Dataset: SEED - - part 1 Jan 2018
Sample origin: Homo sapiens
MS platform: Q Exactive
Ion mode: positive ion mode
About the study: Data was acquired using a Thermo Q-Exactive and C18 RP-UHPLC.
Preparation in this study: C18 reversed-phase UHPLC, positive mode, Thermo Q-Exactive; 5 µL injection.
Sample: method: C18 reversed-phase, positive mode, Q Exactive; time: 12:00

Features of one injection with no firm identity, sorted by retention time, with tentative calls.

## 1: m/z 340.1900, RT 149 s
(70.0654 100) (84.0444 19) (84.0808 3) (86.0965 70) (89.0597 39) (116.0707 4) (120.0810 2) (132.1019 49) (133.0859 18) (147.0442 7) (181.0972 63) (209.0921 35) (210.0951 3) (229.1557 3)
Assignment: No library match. Formula: undetermined. Low-mass fragments fit 133.0859 C6H13O3+, 132.1019 C6H14NO2+, 89.0597 C4H9O2+, 86.0965 C5H12N+, 84.0444 C4H6NO+, 70.0654 C4H8N+. Possible markers: 133.0859 (polyethylene glycol unit), 89.0597 (polyethylene glycol unit), 86.0965 (leucine or isoleucine immonium).

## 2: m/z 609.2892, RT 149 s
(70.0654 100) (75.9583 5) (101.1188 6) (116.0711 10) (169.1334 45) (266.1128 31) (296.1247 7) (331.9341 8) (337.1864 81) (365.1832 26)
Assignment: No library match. Formula: undetermined. Low-mass fragments fit 116.0711 C5H10NO2+, 70.0654 C4H8N+. Possible markers: 70.0654 (proline immonium).

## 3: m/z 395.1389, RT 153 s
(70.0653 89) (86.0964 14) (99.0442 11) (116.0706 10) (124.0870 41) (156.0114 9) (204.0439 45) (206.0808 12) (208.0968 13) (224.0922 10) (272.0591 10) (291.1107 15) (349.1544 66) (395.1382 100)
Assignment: Tentative composition C17H23N4O5S+. This scan alone may not settle the call.
Peak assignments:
  70.0653 = C4H8N+
  86.0964 = C5H12N+
  99.0442 = C5H7O2+
  116.0706 = C5H10NO2+
  124.0870 = C6H10N3+
  156.0114 = C6H6NO2S+
  206.0808 = C11H12NO3+
  208.0968 = C11H14NO3+
  224.0922 = C11H14NO4+
  272.0591 = C11H14NO5S+
  291.1107 = C15H17NO5+•
  395.1382 = precursor

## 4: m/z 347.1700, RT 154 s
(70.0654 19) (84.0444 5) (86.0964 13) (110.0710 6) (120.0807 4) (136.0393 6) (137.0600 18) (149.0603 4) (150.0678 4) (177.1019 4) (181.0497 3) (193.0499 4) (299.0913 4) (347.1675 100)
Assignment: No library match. Formula: undetermined. Low-mass fragments fit 137.0600 C8H9O2+, 120.0807 C8H10N+, 110.0710 C5H8N3+, 86.0964 C5H12N+, 84.0444 C4H6NO+, 70.0654 C4H8N+. Possible markers: 120.0807 (phenylalanine immonium), 110.0710 (histidine immonium), 86.0964 (leucine or isoleucine immonium).

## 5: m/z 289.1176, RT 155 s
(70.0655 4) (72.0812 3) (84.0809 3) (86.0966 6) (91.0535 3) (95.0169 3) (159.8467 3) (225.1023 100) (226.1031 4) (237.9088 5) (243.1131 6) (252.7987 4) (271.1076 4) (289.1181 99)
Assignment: Likely formula C15H16N2O4 ([M+H]+, ion C15H17N2O4+).
Structure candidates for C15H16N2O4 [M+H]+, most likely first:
  Apaziquone, Cn1c(C=CCO)c(CO)c2c1C(=O)C=C(N1CC1)C2=O 36%
  none of these 64%
Peak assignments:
  70.0655 = C4H8N+
  86.0966 = C5H12N+
  225.1023 = C14H13N2O+
  243.1131 = C14H15N2O2+
  289.1181 = precursor

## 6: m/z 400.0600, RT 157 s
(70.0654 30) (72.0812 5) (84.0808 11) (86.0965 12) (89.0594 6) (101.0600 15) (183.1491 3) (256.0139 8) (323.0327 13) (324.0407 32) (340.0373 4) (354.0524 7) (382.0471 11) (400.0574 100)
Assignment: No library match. Candidate ion formulas, none certain: C17H16ClFNO7+ 0.11. Low-mass fragments fit 101.0600 C5H9O2+, 89.0594 C4H9O2+, 86.0965 C5H12N+, 84.0808 C5H10N+, 72.0812 C4H10N+, 70.0654 C4H8N+. Possible markers: 89.0594 (polyethylene glycol unit), 86.0965 (leucine or isoleucine immonium), 84.0808 (lysine or pipecolate immonium).

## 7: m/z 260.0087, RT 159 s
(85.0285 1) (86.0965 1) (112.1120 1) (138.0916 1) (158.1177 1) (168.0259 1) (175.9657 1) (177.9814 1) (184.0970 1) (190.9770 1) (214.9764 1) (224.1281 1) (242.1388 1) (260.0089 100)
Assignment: Reads as inorganic or metal-containing ion. This scan alone may not settle the call.

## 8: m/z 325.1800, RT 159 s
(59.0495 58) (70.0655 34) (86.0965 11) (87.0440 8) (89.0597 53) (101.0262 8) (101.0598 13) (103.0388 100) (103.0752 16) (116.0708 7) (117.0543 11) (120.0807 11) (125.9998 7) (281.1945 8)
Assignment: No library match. Formula: undetermined. Low-mass fragments fit 120.0807 C8H10N+, 117.0543 C5H9O3+, 116.0708 C5H10NO2+, 103.0752 C5H11O2+, 103.0388 C4H7O3+, 101.0598 C5H9O2+, 89.0597 C4H9O2+, 87.0440 C4H7O2+, 86.0965 C5H12N+, 70.0655 C4H8N+, 59.0495 C3H7O+. Possible markers: 89.0597 (polyethylene glycol unit), 70.0655 (proline immonium).
